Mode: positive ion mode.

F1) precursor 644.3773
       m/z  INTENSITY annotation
  188.0932        116 C8H14NO4+
  189.1023         71
  220.0398         92
  285.2765         91
  286.0702         85
  304.0827        137 C15H14NO6+
  321.2397        122
  341.3068        999 C21H41O3+
  342.3102        254
  560.3306         91
  608.3570        135 C29H55NO10P+
  626.3631        108
  627.3828        122
  644.3796        528 C29H59NO12P+ precursor
Result: Best ion formula, uncertain: C29H59NO12P+. Eluted at 460 s.
Candidates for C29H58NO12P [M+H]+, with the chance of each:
CCCCCCCCCCCCCCCCCC(=O)OC(CO)COP(=O)(O)OCCNCC1(O)OCC(O)C(O)C1O: 0.14
CCCCCCCCCCCCCCCCCC(=O)OCC(O)COP(=O)(O)OCCNCC1(O)OCC(O)C(O)C1O: 0.09
not listed: 0.77

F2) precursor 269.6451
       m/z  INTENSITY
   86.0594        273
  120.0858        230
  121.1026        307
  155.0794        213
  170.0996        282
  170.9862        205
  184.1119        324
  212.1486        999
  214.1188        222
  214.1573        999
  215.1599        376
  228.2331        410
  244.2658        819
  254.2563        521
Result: Unassigned. Eluted at 476 s.

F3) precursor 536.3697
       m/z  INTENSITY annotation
  104.1043        206
  119.0862        105   C9H11+
  140.0704         67 C7H10NO2+
  184.0740        937 C5H15NO4P+
  185.0761         61
  195.0099         84
  341.2945        133
  348.8150         61
  399.2760         61
  519.3806         62
  522.3643         62
  533.2853         83
  534.3082        140
  536.3701        999 C27H55NO7P+ precursor
Result: Probably LPC 19:1, C27H54NO7P, as [M+H]+. Eluted at 477 s.

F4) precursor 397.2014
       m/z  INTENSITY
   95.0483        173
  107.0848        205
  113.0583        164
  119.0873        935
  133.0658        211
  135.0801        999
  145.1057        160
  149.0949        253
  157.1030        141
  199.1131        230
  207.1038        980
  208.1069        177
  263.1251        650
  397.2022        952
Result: Best ion formula, uncertain: C24H29O5+. This scan alone may not settle the call. Eluted at 478 s.

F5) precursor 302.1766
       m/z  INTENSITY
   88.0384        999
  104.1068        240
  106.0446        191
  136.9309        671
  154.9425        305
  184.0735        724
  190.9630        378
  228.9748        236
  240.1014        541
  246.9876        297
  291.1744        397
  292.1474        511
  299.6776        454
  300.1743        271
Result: By mass alone: 104.1068 C5H14NO+, 88.0384 C3H6NO2+. Eluted at 480 s.

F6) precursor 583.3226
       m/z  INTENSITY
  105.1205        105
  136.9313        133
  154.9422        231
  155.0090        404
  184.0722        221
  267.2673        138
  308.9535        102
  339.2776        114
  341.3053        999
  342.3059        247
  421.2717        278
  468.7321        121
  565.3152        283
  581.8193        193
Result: Tentative formulas, best first: C29H47N2O10+, score 0.56. If C29H47N2O10+: fragments: 565.3152 C29H45N2O9+, 341.3053 C21H41O3+, 267.2673 C18H35O+, 155.0090 C5H3N2O4+. Mass differences fit C6H10O5 to 421.2717. Eluted at 481 s.

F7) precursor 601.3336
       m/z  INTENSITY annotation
  104.1062         75
  124.9997         39
  155.0103         46 C3H8O5P+
  173.0199         48
  184.0733        267 C9H12O4+•
  341.2484         43
  341.3054        999 C21H41O3+
  342.3076        129
  565.3243         57
  580.3845         46
  583.3229        206 C27H52O11P+
  584.3276         43
  598.3868        370
  599.3879        102
Result: A weak lead: LPI 18:0, C27H53O12P, [M+H]+. Eluted at 483 s.

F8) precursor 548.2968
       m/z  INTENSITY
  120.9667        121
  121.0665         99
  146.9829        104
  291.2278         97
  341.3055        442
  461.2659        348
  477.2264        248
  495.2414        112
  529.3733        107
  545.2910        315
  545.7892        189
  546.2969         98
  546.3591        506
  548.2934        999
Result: The ion is C24H48NNaO9P+. Eluted at 483 s.

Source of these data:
Sample origin: Mus musculus
Mass spectrometer: Bruker impact HD (Q-TOF)
Preparation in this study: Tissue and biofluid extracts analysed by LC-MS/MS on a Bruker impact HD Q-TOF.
Material: fetal intestine
Time: embryonic day 17.5
Treatment: poly(I:C) (maternal immune stimulation)
Dataset: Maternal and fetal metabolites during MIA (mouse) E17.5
